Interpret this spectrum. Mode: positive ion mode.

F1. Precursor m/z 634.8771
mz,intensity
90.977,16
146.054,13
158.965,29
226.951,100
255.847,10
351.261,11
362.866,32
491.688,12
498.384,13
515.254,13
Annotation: Reads as inorganic or metal-containing ion. Estimated probability 0.80. Eluted at 20.8 min. CE 25.

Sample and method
Organism or sample type: Homo sapiens
Mass spectrometer: Thermo Q Exactive Orbitrap
This injection: blank injection
Material: renal cancer cells
Strain: RCC4
Method: positive ion mode
Medium: DMEM with 10% fetal bovine serum
Extract: methanol-chloroform lipid extraction
Genotype: control shRNA (shNC)
Title: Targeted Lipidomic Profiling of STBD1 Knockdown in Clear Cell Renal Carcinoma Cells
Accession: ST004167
